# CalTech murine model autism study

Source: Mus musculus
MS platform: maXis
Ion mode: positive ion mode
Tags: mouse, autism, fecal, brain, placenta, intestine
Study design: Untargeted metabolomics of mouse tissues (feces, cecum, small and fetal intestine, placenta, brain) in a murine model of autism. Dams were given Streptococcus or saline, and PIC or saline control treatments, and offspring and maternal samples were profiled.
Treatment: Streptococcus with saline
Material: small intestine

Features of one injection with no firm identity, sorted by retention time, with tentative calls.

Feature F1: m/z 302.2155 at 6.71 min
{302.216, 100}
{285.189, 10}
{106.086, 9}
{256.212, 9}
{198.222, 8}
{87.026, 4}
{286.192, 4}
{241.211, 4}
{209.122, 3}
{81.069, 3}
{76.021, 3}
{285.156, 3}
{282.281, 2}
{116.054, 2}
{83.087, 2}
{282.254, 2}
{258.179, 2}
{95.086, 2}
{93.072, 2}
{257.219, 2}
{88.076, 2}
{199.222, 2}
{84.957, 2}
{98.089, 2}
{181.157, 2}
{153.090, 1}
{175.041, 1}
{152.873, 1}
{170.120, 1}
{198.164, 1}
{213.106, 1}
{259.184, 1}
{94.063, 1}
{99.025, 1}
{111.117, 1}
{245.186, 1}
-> Best ion formula, uncertain: C16H32NO2S+. A better scan would help confirm this.

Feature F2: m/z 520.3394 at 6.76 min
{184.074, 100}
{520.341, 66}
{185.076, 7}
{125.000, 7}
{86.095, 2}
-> Probably LPC 18:2, C26H50NO7P, as [M+H]+.
Fragment ions: 125.000: C2H6O4P+; 184.074: C5H15NO4P+; 520.341: C26H51NO7P+ (precursor)

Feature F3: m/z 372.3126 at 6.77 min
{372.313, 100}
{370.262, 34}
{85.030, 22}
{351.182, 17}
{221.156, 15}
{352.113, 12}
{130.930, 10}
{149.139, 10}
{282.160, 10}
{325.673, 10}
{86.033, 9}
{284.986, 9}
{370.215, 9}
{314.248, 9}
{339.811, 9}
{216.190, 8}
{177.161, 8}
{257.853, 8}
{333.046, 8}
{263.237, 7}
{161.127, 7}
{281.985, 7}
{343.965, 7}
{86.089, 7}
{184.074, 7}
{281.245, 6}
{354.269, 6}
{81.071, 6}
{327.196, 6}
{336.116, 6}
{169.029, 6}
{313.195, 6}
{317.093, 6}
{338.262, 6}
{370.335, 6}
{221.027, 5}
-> The ion is C21H42NO4+. A better scan would help confirm this.

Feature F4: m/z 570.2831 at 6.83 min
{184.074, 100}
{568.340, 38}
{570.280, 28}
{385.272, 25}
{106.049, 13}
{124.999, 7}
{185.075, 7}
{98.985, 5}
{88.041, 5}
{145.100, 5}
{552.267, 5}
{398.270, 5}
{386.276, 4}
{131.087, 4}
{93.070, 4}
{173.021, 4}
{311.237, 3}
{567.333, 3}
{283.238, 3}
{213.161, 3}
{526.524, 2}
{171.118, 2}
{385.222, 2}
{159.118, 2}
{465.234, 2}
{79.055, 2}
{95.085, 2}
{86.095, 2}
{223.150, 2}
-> C28H45NO9P+; most likely C28H44NO9P as [M+H]+. No structure assigned. Class: Glycerophospholipids.
Fragment ions: 93.070: C7H9+; 98.985: H4O4P+; 106.049: C3H8NO3+; 124.999: C2H6O4P+; 145.100: C11H13+; 184.074: C5H15NO4P+; 398.270: C25H36NO3+; 570.280: C28H45NO9P+ (precursor)

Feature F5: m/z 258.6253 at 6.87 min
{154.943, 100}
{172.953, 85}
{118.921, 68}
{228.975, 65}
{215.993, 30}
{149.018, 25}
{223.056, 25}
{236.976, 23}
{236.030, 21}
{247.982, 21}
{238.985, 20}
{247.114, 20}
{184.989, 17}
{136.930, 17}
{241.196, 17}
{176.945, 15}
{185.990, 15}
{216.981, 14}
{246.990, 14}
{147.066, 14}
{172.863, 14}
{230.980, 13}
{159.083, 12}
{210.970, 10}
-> Likely inorganic or metal-containing ion.

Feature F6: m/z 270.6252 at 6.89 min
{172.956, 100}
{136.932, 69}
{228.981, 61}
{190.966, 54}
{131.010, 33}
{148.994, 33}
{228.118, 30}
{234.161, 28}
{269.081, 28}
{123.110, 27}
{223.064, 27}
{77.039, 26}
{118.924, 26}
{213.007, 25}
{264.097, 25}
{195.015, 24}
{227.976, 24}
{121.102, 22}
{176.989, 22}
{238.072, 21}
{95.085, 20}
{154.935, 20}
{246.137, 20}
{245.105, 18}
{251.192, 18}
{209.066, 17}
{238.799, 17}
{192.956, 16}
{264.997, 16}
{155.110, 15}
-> Likely inorganic or metal-containing ion. A better scan would help confirm this.

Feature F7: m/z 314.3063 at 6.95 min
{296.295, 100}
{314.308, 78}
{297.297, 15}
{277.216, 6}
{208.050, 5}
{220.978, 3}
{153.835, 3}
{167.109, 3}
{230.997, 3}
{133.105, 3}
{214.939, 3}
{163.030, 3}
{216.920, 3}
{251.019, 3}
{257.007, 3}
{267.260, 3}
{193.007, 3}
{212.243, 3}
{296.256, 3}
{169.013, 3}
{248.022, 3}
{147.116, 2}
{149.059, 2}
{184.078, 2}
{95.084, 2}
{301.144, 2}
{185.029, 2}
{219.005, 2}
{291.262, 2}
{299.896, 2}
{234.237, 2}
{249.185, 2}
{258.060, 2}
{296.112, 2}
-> Precursor loses H2O to 296.295. Tentative formulas, best first: C19H40NO2+ 0.40. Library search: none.

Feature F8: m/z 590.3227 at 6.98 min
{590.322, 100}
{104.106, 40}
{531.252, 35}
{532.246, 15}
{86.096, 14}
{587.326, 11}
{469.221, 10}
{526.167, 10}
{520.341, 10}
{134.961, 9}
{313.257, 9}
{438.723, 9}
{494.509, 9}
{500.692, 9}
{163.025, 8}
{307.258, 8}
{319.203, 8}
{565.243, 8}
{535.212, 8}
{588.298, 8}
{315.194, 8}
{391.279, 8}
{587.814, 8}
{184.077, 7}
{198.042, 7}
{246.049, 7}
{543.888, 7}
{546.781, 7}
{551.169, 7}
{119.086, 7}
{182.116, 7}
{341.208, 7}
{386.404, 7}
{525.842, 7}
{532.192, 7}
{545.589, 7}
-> Tentatively the lipid LPC 22:6 (C30H50NO7P, [M+Na]+).

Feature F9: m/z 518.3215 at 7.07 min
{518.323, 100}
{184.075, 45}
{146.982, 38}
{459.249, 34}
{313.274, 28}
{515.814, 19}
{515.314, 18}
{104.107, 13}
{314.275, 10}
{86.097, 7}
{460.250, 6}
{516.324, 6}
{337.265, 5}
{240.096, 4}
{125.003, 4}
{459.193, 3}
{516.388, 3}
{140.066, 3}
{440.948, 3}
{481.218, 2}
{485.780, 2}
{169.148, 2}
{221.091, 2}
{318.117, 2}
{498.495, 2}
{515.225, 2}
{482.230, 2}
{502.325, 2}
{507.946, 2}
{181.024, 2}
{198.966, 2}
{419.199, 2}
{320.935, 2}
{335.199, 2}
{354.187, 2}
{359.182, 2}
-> The ion is C24H50NNaO7P+. Class: Glycerophospholipids. A better scan would help confirm this.
Fragment ions: 86.097: C5H12N+; 104.107: C5H14NO+; 146.982: C2H5NaO4P+; 181.024: C3H11NaO5P+; 221.091: C7H19NaO4P+; 313.274: C19H37O3+; 335.199: C16H32O5P+; 459.249: C21H41NaO7P+; 518.323: C24H50NNaO7P+ (precursor)

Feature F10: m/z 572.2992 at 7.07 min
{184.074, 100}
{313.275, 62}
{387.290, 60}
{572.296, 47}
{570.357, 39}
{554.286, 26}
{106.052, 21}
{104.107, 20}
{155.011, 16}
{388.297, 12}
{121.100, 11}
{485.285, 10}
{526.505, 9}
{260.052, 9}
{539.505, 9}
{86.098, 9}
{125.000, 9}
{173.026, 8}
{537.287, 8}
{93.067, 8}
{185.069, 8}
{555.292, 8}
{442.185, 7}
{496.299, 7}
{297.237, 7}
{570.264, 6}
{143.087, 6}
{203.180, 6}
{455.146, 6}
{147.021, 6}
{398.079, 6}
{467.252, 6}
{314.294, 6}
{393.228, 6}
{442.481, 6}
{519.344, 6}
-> Probably LPS 22:5, C28H46NO9P, as [M+H]+.
Fragment ions: 104.107: C5H14NO+; 121.100: C9H13+; 125.000: C2H6O4P+; 147.021: C5H8O3P+; 155.011: C3H8O5P+; 184.074: C5H15NO4P+; 203.180: C15H23+; 260.052: C6H15NO8P+; 313.275: C19H37O3+; 387.290: C25H39O3+; 388.297: C21H43NO3P+; 393.228: C22H33O6+; 554.286: C28H45NO8P+; 572.296: C28H47NO9P+ (precursor)

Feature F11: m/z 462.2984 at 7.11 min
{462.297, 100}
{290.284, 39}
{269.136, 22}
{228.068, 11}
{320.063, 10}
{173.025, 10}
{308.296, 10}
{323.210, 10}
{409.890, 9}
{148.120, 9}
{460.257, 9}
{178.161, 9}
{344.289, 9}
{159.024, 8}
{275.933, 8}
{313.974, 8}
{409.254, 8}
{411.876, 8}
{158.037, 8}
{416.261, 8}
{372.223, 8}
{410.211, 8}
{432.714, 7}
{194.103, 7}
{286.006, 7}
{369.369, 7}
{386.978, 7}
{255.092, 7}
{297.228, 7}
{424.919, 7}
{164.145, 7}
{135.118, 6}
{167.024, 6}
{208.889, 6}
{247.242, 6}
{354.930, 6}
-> Best ion formula, uncertain: C23H45NO6P+. A better scan would help confirm this.

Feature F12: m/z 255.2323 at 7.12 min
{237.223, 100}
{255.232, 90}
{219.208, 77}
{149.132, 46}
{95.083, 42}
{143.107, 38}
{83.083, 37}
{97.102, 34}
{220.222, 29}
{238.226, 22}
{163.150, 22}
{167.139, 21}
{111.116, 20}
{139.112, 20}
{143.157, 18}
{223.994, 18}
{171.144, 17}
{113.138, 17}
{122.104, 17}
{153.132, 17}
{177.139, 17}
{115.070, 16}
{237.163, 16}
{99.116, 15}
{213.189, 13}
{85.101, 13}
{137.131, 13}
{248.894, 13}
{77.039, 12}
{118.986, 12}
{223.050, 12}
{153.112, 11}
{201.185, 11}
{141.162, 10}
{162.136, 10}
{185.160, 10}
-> The ion is C16H31O2+.

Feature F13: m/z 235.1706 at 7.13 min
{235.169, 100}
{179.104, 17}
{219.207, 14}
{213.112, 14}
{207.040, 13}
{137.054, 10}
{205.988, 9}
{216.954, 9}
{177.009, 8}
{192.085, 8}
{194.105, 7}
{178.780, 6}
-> Best ion formula, uncertain: C15H23O2+. A better scan would help confirm this.

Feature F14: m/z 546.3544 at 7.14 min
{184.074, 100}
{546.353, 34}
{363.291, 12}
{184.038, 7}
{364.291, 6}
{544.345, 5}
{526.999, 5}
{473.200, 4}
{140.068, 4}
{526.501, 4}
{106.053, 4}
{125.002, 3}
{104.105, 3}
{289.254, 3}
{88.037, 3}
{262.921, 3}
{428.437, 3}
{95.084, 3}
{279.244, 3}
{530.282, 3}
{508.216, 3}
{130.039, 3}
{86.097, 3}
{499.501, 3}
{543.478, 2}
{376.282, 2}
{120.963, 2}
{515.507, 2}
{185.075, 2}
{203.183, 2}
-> Best ion formula, uncertain: C26H54NNaO7P+. Class: Glycerophospholipids.
Fragment ions: 140.068: C5H11NNaO2+; 363.291: C23H39O3+; 546.353: C26H54NNaO7P+ (precursor)

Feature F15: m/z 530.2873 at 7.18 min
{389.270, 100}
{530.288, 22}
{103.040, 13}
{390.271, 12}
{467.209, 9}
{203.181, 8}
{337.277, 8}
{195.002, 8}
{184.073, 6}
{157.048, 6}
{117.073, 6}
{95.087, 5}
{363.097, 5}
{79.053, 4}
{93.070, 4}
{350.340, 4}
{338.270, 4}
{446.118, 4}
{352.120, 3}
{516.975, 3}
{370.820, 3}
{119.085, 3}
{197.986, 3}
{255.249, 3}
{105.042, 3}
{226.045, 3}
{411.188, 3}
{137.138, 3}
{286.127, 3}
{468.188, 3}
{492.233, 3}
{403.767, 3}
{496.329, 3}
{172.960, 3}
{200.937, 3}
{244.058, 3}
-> Best ion formula, uncertain: C26H45NO8P+. Class: Glycerophospholipids.
Fragment ions: 184.073: C5H15NO4P+; 389.270: C24H37O4+; 530.288: C26H45NO8P+ (precursor)

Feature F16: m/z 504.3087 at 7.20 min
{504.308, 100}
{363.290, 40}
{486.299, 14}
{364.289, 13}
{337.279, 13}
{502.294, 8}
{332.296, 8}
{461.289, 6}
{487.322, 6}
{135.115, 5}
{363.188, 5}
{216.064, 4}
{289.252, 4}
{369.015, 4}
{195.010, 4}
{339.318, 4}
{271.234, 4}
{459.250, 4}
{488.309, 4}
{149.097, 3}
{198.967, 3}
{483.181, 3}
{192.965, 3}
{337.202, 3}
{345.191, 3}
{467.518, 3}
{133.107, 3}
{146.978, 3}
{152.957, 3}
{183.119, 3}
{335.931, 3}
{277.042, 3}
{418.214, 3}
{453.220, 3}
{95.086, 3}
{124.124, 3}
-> Probably LPE 20:3, C25H46NO7P, as [M+H]+.
Fragment ions: 95.086: C7H11+; 149.097: C10H13O+; 289.252: C20H33O+; 332.296: C22H38NO+; 363.290: C23H39O3+; 459.250: C23H40O7P+; 486.299: C25H45NO6P+; 504.308: C25H47NO7P+ (precursor)
